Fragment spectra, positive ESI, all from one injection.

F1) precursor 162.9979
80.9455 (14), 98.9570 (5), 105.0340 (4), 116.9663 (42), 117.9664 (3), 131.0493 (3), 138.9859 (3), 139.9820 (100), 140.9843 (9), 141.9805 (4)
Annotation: Likely inorganic or metal-containing ion. Retention time: 0.9 min.

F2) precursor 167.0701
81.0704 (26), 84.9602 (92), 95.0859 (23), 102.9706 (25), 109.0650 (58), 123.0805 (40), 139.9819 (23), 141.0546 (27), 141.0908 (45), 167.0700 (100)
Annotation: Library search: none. No formula scored well. Losses from the precursor: CO2 to 123.0805, C3H2O3 to 81.0704. Fragments with one fitting formula: 141.0546 C7H9O3+, 123.0805 C8H11O+, 109.0650 C7H9O+, 95.0859 C7H11+, 81.0704 C6H9+. Retention time: 0.9 min.

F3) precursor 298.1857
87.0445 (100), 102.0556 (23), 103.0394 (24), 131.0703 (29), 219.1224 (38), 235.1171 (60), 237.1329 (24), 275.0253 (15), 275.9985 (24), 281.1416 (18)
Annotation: Best ion formula, uncertain: C12H28NO7+. Retention time: 0.9 min.
Peak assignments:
- 237.1329: C10H21O6+ (C2H7NO lost)
- 235.1171: C10H19O6+ (C2H9NO lost)
- 219.1224: C10H19O5+ (C2H9NO2 lost)
- 131.0703: C6H11O3+ (C6H17NO4 lost)
- 103.0394: C4H7O3+ (C8H21NO4 lost)
- 87.0445: C4H7O2+

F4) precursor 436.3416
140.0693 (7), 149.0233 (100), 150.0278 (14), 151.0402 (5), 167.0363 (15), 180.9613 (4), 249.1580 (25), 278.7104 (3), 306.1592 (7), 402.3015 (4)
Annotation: Best ion formula, uncertain: C26H46NO4+. A better scan would help confirm this. Retention time: 0.9 min.
Peak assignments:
- 149.0233: C8H5O3+

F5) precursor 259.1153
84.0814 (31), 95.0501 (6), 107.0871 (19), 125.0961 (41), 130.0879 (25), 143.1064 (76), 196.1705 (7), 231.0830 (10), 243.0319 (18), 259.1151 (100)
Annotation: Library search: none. No formula scored well. Fragments with one fitting formula: 143.1064 C8H15O2+, 84.0814 C5H10N+. Often a marker: 84.0814 (lysine or pipecolate immonium); isomers are possible. Retention time: 0.9 min.

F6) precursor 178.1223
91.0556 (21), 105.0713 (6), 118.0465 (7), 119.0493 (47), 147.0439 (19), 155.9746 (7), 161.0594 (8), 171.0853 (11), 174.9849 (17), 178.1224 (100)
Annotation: Best ion formula, uncertain: C11H16NO+. Retention time: 0.9 min.

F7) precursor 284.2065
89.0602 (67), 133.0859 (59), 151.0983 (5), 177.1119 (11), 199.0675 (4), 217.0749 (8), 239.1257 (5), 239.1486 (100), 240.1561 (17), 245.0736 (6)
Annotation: Likely formula C12H26O6 ([M+NH4]+, ion C12H30NO6+). A better scan would help confirm this. Retention time: 0.9 min.
Peak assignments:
- 239.1486: C10H23O6+ (C2H7N lost)
- 133.0859: C6H13O3+ (C6H17NO3 lost)
- 89.0602: C4H9O2+ (C8H21NO4 lost)

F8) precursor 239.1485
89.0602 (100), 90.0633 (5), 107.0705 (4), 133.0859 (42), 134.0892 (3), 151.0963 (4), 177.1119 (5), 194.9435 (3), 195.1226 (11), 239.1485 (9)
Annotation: [M+H]+ of C10H22O6, probably pentaethylene glycol, OCCOCCOCCOCCOCCO. Likely class: Organooxygen compounds. Retention time: 0.9 min.
Peak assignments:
- 239.1485: C10H23O6+ (precursor)
- 195.1226: C8H19O5+ (C2H4O lost)
- 177.1119: C8H17O4+ (C2H6O2 lost)
- 133.0859: C6H13O3+ (C4H10O3 lost)
- 89.0602: C4H9O2+ (C6H14O4 lost)
Structure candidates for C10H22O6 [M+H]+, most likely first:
- pentaethylene glycol, OCCOCCOCCOCCOCCO (0.79)
- not listed (0.21)

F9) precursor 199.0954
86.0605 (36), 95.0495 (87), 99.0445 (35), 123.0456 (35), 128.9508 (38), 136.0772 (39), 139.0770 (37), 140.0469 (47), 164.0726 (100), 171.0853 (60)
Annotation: Likely formula C10H14O4 ([M+H]+, ion C10H15O4+). Some main peaks are unassigned, so the spectrum may be mixed. Retention time: 0.9 min.

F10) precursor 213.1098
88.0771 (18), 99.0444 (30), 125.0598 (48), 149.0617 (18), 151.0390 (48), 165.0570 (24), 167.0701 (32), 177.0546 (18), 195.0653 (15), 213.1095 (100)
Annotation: Best ion formula, uncertain: C9H18NaO4+. The call may need more than this one scan. Some main peaks are unassigned, so the spectrum may be mixed. Retention time: 0.9 min.

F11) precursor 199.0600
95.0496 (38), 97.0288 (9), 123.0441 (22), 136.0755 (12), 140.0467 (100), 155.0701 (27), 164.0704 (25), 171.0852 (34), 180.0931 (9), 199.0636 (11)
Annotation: Likely formula C9H10O5 ([M+H]+, ion C9H11O5+). Likely class: Benzene and substituted derivatives. A better scan would help confirm this. Retention time: 1.0 min.
Peak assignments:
- 155.0701: C8H11O3+ (CO2 lost)
- 140.0467: C7H8O3+•
- 123.0441: C7H7O2+ (C2H4O3 lost)
- 97.0288: C5H5O2+ (C4H6O3 lost)
- 95.0496: C6H7O+ (C3H4O4 lost)

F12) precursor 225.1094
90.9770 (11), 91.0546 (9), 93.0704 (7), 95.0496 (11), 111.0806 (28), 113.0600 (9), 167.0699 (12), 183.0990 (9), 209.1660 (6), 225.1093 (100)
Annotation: Best ion formula, uncertain: C10H18NaO4+. A better scan would help confirm this. Retention time: 1.0 min.

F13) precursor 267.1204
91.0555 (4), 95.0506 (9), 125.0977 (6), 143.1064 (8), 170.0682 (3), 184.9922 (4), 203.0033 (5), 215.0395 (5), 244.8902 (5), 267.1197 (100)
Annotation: Best ion formula, uncertain: C12H20NaO5+. A better scan would help confirm this. Retention time: 1.0 min.

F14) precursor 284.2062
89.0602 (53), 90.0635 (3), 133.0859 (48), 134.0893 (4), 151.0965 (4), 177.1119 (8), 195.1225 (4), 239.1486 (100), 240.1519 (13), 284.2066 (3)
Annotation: Tentatively 3,6,9,12,15-Pentaoxaheptadecan-1-ol, CCOCCOCCOCCOCCOCCO (C12H26O6, [M+NH4]+). Likely class: Organooxygen compounds. Retention time: 1.0 min.
Peak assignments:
- 284.2066: C12H30NO6+ (precursor)
- 239.1486: C10H23O6+ (C2H7N lost)
- 151.0965: C6H15O4+ (C6H15NO2 lost)
- 133.0859: C6H13O3+ (C6H17NO3 lost)
- 89.0602: C4H9O2+ (C8H21NO4 lost)
Structure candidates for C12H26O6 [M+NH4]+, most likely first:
- 3,6,9,12,15-Pentaoxaheptadecan-1-ol, CCOCCOCCOCCOCCOCCO (0.55)
- not listed (0.45)

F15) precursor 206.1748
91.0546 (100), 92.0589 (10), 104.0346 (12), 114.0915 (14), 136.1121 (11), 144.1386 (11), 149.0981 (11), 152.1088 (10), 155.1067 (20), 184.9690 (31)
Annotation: Best ion formula, uncertain: C10H24NO3+. Retention time: 1.0 min.
Peak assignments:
- 91.0546: C7H7+ (C3H17NO3 lost)

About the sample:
Listed for the study as a whole: Homo sapiens, environmental samples
Mass spectrometer: Orbitrap (Q-Exactive)
Study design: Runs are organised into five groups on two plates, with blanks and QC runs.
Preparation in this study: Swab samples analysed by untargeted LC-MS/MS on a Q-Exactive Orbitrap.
Sample: material: swab
Accession: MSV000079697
